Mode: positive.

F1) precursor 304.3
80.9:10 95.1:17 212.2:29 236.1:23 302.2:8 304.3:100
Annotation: Ion formula probably C21H38N+. Eluted at 43.5 min.

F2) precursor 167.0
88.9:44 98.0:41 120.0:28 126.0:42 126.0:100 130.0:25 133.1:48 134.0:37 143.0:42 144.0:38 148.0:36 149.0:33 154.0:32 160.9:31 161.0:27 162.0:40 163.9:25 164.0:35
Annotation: Likely inorganic or metal-containing ion. Estimated probability 0.65. Eluted at 47.8 min.

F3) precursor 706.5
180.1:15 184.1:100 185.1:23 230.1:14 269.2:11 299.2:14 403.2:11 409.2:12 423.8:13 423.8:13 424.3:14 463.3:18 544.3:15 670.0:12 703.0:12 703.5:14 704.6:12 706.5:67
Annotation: Probably PC 30:0, C38H76NO8P, as [M+H]+. Estimated probability 0.74. Eluted at 46.8 min.

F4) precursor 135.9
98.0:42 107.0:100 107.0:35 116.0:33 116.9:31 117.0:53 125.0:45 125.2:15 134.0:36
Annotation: Likely inorganic or metal-containing ion. Estimated probability 0.65. Eluted at 48.5 min.

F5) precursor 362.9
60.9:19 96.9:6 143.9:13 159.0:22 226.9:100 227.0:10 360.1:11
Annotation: Likely inorganic or metal-containing ion. Estimated probability 0.65. Eluted at 47.1 min.

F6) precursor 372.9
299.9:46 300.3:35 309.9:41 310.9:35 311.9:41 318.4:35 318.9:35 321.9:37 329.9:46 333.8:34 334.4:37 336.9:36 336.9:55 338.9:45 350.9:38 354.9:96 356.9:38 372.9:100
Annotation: Likely inorganic or metal-containing ion. Estimated probability 0.65. Eluted at 48.4 min.

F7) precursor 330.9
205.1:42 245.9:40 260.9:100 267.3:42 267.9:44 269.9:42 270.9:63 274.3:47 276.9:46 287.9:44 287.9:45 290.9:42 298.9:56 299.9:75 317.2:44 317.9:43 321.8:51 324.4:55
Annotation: Likely inorganic or metal-containing ion. Estimated probability 0.65. Eluted at 48.3 min.

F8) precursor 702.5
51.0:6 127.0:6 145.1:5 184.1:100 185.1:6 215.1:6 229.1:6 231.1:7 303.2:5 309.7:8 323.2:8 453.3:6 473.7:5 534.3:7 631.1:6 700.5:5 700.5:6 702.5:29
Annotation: Probably PC 30:2, C38H72NO8P, as [M+H]+. Estimated probability 0.74. Eluted at 46.7 min.

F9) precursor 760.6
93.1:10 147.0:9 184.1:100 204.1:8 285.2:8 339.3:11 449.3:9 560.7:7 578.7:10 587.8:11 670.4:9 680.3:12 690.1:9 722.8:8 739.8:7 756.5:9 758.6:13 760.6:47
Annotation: Probably PC 34:1, C42H82NO8P, as [M+H]+. Estimated probability 0.74. Eluted at 48.2 min.

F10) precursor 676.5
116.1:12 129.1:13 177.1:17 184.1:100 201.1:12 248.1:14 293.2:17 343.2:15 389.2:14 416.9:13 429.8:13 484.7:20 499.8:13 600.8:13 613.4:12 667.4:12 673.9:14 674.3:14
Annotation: Probably PC 28:1, C36H70NO8P, as [M+H]+. Estimated probability 0.74. Eluted at 43.4 min.

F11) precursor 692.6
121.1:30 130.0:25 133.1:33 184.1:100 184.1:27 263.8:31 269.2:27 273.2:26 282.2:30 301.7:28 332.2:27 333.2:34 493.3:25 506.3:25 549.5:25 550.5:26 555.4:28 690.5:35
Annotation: A weak lead: LPC 30:0, C38H78NO7P, [M+H]+. Eluted at 45.0 min.

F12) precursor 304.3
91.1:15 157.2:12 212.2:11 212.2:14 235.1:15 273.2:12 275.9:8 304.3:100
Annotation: Ion formula probably C21H38N+. This scan alone may not settle the call. Eluted at 44.0 min.

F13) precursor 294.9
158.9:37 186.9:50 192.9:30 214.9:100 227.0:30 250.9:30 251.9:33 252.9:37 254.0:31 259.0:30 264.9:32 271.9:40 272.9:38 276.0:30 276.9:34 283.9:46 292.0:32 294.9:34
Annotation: Likely inorganic or metal-containing ion. Estimated probability 0.65. Eluted at 48.0 min.

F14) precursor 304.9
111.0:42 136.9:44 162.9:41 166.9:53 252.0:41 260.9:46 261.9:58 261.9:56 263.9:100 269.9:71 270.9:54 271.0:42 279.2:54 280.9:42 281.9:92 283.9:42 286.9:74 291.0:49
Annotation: Likely inorganic or metal-containing ion. Estimated probability 0.65. Eluted at 48.7 min.

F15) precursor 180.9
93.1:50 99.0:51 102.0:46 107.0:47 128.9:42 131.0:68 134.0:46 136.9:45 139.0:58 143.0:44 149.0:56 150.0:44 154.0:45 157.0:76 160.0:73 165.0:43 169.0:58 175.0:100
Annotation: Likely inorganic or metal-containing ion. Estimated probability 0.65. Eluted at 48.6 min.

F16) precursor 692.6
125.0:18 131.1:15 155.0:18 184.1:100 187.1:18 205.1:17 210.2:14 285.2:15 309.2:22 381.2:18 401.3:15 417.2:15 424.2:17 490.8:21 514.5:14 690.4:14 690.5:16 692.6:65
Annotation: Probably PC O-30:0, C38H78NO7P, as [M+H]+. Eluted at 45.6 min.

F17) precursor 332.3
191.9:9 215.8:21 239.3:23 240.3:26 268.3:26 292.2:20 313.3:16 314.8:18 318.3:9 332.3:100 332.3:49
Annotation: Ion formula probably C23H42N+. Eluted at 42.6 min.

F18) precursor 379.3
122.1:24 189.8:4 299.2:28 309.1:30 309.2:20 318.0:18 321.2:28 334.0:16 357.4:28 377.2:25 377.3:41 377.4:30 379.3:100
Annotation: Ion formula probably C21H40NaO4+. Another ion of the same compound would help confirm this. Eluted at 42.8 min.

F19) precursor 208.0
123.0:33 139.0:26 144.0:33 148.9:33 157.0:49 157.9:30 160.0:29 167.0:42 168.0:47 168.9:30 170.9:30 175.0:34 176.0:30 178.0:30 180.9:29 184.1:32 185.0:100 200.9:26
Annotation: Likely inorganic or metal-containing ion. Estimated probability 0.65. Eluted at 48.3 min.

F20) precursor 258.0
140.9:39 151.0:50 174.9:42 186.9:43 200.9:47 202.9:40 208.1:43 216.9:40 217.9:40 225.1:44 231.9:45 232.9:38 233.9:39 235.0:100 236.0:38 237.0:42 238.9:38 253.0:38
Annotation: Likely inorganic or metal-containing ion. Estimated probability 0.65. Eluted at 47.8 min.

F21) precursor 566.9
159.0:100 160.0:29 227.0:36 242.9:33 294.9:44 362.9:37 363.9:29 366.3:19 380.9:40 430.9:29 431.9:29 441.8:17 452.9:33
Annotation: Likely inorganic or metal-containing ion. Estimated probability 0.65. Eluted at 47.2 min.

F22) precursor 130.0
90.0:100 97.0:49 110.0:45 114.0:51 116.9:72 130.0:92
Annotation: Likely inorganic or metal-containing ion. Estimated probability 0.65. Eluted at 48.6 min.

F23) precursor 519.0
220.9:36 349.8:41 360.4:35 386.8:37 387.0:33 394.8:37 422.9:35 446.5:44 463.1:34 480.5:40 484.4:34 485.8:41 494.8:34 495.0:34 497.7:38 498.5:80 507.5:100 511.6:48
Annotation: Likely inorganic or metal-containing ion. Estimated probability 0.65. Eluted at 48.2 min.

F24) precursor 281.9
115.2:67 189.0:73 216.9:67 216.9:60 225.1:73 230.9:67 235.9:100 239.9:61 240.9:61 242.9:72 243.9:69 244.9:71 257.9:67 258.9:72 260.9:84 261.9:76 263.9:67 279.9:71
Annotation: Likely inorganic or metal-containing ion. Estimated probability 0.65. Eluted at 48.4 min.

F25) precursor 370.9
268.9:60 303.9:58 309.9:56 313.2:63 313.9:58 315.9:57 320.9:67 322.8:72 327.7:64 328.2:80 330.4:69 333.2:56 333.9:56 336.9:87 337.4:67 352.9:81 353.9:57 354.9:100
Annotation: Likely inorganic or metal-containing ion. Estimated probability 0.65. Eluted at 48.1 min.

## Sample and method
Sample origin: Mus musculus
Instrument: maXis
Study design: Mass spectrometry of mouse samples from a maternal immune stimulation model of autism. Samples cover feces, intestine, cecum, brain and serum, plus plant feed and control runs.
Material: brain
Project: Autism MIA mouse model 20140808
MassIVE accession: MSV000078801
